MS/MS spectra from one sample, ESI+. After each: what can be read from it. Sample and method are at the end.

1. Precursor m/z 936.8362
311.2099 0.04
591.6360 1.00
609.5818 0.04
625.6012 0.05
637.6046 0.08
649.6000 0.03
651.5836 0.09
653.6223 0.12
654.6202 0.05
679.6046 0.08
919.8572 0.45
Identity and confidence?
Tentative composition C61H110NO5+. A better scan would help confirm this. Retention 72.0 min.

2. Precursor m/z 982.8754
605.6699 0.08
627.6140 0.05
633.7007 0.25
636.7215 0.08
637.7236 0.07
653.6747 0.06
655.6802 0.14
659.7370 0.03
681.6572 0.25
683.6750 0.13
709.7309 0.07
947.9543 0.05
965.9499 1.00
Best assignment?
Tentative composition C63H116NO6+. Some main peaks are unassigned, so the spectrum may be mixed. Retention 72.3 min.

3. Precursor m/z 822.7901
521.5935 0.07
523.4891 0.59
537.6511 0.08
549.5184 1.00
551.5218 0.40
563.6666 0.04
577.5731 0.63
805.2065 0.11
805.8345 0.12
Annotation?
Tentative composition C52H104NO5+. Some main peaks are unassigned, so the spectrum may be mixed. Retention 72.2 min.

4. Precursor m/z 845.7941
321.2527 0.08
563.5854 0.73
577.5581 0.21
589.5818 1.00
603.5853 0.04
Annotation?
Tentative composition C55H105O5+. A better scan would help confirm this. Retention 72.4 min.

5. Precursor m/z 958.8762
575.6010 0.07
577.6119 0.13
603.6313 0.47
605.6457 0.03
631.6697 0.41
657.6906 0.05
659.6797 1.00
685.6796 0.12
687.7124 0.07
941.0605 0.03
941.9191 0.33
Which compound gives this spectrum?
Tentative composition C61H116NO6+. Retention 72.5 min.

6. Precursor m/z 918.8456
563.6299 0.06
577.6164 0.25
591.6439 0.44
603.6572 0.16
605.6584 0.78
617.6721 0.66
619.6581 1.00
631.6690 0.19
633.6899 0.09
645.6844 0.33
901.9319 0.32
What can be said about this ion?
Tentative composition C58H112NO6+. Retention 72.2 min.

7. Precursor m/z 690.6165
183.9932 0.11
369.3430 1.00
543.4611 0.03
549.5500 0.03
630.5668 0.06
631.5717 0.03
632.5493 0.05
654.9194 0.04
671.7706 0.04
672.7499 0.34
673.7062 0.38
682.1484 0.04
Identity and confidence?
Tentative composition C47H80NO2+. A better scan would help confirm this. Some main peaks are unassigned, so the spectrum may be mixed. Retention 72.2 min.

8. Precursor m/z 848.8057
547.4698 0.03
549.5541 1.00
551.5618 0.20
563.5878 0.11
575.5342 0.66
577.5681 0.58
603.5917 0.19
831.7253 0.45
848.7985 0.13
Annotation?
Tentative composition C54H106NO5+. A better scan would help confirm this. Retention 72.2 min.

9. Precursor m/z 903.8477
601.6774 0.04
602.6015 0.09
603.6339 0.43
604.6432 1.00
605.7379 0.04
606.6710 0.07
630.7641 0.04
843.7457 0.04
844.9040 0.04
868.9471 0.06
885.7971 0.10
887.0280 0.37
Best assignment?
Tentative composition C57H111N2O5+. This ion alone may not settle the call. Retention 72.5 min.

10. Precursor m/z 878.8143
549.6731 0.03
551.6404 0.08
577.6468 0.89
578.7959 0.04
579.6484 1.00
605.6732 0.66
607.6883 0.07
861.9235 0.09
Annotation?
Tentative composition C55H108NO6+. A better scan would help confirm this. Retention 72.2 min.

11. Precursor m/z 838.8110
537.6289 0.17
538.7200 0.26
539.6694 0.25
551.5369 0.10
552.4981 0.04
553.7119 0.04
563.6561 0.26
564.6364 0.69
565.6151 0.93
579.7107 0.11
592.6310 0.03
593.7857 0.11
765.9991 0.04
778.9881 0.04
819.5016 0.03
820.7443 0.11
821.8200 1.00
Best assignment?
Tentative composition C53H106NO5+. The selected precursor is its M+2 isotope peak. Retention 72.4 min.

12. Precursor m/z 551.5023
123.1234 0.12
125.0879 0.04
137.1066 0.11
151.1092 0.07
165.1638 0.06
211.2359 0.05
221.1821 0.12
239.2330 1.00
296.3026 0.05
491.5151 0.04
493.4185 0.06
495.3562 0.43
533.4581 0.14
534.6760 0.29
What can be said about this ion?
The ion is C35H67O4+. A better scan would help confirm this. Retention 72.3 min.

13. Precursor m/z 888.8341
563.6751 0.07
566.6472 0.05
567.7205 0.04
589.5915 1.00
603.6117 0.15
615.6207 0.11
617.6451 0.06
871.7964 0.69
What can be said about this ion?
Tentative composition C57H110NO5+. Retention 72.4 min.
Peaks: 589.5915: C40H77O2+

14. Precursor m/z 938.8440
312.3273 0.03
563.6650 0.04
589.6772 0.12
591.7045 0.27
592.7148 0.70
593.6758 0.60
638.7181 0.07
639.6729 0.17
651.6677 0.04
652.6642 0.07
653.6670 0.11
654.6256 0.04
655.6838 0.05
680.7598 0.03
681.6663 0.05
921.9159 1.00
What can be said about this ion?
Tentative composition C61H110NO5+. The selected precursor is its M+2 isotope peak. Retention 72.1 min.

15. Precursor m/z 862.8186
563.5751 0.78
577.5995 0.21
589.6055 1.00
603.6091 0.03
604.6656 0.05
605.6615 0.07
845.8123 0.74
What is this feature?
Tentative composition C55H108NO5+. Retention 72.3 min.

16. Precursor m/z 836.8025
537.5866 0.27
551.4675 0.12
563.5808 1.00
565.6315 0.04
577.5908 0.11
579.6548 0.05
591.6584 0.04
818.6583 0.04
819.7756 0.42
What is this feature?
Tentative composition C53H106NO5+. Retention 72.3 min.

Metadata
Source: Homo sapiens
Acquired on: LTQ Orbitrap Velos
Study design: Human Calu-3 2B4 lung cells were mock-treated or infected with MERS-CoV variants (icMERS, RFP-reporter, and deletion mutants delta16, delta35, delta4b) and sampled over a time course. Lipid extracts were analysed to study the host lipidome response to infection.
Run details: time: 3 hours; material: Calu-3 2B4 cells; treatment: MERS-CoV delta16 mutant infection; method: lipidomics, positive mode
Study: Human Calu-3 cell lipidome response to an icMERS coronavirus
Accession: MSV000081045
